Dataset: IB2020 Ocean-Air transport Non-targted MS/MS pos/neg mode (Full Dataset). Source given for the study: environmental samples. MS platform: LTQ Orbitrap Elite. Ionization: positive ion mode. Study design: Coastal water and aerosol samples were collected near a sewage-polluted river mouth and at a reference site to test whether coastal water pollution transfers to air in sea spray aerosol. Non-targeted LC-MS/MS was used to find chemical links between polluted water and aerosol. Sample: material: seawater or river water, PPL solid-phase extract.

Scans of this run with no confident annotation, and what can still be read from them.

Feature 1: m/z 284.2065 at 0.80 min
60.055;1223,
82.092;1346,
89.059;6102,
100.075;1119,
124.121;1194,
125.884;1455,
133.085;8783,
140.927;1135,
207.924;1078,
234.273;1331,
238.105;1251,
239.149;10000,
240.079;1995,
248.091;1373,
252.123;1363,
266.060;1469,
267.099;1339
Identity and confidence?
C12H30NO6+; most likely C12H26O6 as [M+NH4]+. No structure assigned. Class: Organooxygen compounds. This scan alone may not settle the call.
Fragment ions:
- 89.059 C4H9O2+
- 239.149 C10H23O6+
Candidates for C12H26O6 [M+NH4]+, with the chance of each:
- 3,6,9,12,15-Pentaoxaheptadecan-1-ol, CCOCCOCCOCCOCCOCCO: 0.49
- other: 0.51

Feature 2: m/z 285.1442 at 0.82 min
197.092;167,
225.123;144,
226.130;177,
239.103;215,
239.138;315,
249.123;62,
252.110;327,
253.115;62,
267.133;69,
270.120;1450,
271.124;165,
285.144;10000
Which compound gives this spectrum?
[M+H]+ of C13H20N2O5, probably Palythene, CC=CNC1=C(OC)C(=NCC(=O)O)CC(O)(CO)C1. Class: Carboxylic acids and derivatives.
Fragment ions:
- 197.092 C9H13N2O3+
- 225.123 C11H17N2O3+ (*N=C1CC(O)(CO)CC(NC=CC)=C1OC)
- 226.130 C11H18N2O3+•
- 239.138 C12H19N2O3+
- 249.123 C13H17N2O3+
- 252.110 C12H16N2O4+•
- 267.133 C13H19N2O4+
- 270.120 C12H18N2O5+•
- 285.144 C13H21N2O5+ (precursor)
Candidates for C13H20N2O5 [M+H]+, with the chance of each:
- Palythene, CC=CNC1=C(OC)C(=NCC(=O)O)CC(O)(CO)C1: 0.74
- other: 0.26

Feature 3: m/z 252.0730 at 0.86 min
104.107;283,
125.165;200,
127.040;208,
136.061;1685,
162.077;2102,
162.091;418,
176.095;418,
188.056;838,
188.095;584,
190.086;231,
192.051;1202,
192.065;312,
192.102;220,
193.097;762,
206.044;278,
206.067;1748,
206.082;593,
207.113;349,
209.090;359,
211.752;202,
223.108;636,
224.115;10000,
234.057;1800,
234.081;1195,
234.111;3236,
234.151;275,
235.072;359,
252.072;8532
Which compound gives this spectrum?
C9H10N5O4+; most likely C9H9N5O4 as [M+H]+. No structure assigned.

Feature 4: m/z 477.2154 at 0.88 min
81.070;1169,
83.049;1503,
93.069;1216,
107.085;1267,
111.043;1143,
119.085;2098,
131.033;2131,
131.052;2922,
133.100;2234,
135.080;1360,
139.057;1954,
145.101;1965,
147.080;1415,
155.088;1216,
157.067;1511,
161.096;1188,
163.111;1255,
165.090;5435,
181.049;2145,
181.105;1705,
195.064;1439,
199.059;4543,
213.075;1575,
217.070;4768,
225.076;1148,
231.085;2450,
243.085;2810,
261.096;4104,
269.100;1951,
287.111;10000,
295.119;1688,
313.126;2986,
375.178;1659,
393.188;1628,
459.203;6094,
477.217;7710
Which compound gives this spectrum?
Neutral losses: H2O to 459.203. Fragments with one fitting formula: 163.111 C11H15O+, 145.101 C11H13+, 135.080 C9H11O+, 131.033 C5H7O4+, 119.085 C9H11+, 111.043 C6H7O2+, 107.085 C8H11+, 93.069 C7H9+, 83.049 C5H7O+, 81.070 C6H9+. Ranked ion formulas (unconfirmed): C22H37O9S+, score 0.18.

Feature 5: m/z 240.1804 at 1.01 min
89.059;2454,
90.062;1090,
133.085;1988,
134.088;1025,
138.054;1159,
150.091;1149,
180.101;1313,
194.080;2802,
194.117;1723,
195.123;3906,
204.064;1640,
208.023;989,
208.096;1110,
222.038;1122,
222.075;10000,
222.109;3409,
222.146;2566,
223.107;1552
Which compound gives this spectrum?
Ion formula C10H26NO5+; adduct and structure open. This scan alone may not settle the call.

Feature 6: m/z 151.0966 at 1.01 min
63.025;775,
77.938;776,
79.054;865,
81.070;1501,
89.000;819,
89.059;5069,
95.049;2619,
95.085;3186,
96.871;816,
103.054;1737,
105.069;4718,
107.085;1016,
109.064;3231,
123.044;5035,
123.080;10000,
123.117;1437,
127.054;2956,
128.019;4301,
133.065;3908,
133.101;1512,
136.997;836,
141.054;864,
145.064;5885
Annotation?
Ion formula C6H15O4+; adduct and structure open.

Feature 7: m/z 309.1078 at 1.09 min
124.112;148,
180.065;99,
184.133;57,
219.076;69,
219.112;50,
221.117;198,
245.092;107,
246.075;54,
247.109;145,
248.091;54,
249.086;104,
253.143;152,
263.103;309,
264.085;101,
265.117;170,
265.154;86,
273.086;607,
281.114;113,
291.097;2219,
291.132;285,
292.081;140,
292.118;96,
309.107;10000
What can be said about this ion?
C14H17N2O6+; most likely C14H16N2O6 as [M+H]+. No structure assigned.
Fragment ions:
- 124.112 C8H14N+
- 180.065 C9H10NO3+
- 245.092 C13H13N2O3+
- 249.086 C12H13N2O4+
- 264.085 C13H14NO5+
- 265.117 C13H17N2O4+
- 273.086 C14H13N2O4+
- 291.097 C14H15N2O5+
- 292.081 C14H14NO6+
- 309.107 C14H17N2O6+ (precursor)

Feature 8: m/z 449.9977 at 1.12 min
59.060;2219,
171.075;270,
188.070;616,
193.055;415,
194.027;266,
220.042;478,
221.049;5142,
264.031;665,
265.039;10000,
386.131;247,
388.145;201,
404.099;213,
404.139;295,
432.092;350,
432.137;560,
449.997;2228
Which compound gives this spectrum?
Ranked ion formulas (unconfirmed): C18H13ClN3O5S2+, score 0.51. The first would be C18H12ClN3O5S2 as [M+H]+. Assuming C18H13ClN3O5S2+: peaks explained: 220.042 C11H10NO2S+, 188.070 C11H10NO2+.

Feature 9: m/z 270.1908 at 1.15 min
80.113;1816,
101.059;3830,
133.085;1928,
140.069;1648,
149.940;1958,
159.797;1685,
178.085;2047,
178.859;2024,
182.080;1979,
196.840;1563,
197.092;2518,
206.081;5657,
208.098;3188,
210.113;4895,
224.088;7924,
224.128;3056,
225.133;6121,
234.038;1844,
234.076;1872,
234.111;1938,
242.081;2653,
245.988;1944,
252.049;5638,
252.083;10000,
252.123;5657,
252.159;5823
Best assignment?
Neutral losses: C2H7N to 225.133.

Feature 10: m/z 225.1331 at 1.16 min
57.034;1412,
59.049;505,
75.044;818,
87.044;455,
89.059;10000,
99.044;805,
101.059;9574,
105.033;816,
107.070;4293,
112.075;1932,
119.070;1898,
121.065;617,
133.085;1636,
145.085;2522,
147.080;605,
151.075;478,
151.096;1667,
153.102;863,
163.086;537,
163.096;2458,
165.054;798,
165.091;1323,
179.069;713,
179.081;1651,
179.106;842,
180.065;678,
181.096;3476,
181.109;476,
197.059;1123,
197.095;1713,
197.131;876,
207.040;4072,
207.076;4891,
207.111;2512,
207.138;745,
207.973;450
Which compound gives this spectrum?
Fragments with one fitting formula: 163.096 C7H15O4+, 151.096 C6H15O4+, 119.070 C5H11O3+, 112.075 C6H10NO+, 107.070 C4H11O3+, 89.059 C4H9O2+, 75.044 C3H7O2+, 59.049 C3H7O+. Often a marker: 89.059 (polyethylene glycol unit); isomers are possible.

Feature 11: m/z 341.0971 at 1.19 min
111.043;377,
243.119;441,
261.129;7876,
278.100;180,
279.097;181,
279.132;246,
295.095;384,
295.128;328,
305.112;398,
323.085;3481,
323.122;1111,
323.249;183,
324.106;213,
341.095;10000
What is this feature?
Tentative composition C10H23NaO9P+.
Fragment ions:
- 111.043 C6H7O2+
- 243.119 C10H20NaO5+
- 261.129 C10H22NaO6+
- 323.085 C10H21NaO8P+
- 341.095 C10H23NaO9P+ (precursor)
Candidates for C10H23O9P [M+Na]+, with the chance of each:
- O=P(O)(O)OCCOCCOCCOCCOCCO (in silico): 0.10
- other: 0.90

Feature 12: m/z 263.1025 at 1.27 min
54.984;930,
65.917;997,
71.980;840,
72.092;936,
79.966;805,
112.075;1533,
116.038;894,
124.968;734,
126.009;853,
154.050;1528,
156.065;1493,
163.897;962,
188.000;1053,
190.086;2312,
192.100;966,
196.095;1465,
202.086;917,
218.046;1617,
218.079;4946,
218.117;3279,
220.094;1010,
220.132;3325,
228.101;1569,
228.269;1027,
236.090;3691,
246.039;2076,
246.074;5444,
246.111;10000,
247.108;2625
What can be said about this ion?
Tentative composition C13H15N2O4+.

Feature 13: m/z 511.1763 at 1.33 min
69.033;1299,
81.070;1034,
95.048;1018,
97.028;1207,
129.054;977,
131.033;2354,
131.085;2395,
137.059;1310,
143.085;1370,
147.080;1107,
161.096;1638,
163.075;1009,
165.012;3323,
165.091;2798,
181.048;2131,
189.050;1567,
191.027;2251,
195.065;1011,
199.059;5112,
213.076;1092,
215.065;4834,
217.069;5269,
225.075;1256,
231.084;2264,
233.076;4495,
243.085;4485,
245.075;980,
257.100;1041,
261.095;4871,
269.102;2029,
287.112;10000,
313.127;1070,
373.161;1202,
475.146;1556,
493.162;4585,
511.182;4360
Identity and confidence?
Fragments with one fitting formula: 165.091 C10H13O2+, 143.085 C11H11+, 131.085 C10H11+, 129.054 C6H9O3+, 97.028 C5H5O2+, 95.048 C6H7O+, 81.070 C6H9+, 69.033 C4H5O+.

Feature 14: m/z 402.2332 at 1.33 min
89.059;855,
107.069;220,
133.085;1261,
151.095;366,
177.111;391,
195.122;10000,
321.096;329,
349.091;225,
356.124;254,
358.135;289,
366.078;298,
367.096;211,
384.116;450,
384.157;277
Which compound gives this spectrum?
Fragments with one fitting formula: 89.059 C4H9O2+. Ranked ion formulas (unconfirmed): C16H36NO10+, score 0.29.

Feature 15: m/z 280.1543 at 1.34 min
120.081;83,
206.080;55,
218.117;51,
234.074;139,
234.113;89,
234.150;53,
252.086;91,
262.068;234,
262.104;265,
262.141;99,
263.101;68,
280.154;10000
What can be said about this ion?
Ion formula C15H22NO4+; adduct and structure open. This ion alone may not settle the call.

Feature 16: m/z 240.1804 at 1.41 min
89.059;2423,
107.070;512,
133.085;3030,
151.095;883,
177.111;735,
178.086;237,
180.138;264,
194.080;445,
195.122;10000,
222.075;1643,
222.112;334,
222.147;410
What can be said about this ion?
C10H26NO5+; most likely C10H22O5 as [M+NH4]+. No structure assigned. Class: Organooxygen compounds. This scan alone may not settle the call.
Fragment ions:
- 89.059 C4H9O2+
- 107.070 C4H11O3+
- 151.095 C6H15O4+
- 177.111 C8H17O4+
- 195.122 C8H19O5+
Candidates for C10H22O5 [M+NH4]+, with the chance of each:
- 3,6,9,12-Tetraoxatetradecan-1-ol, CCOCCOCCOCCOCCO: 0.35
- other: 0.65
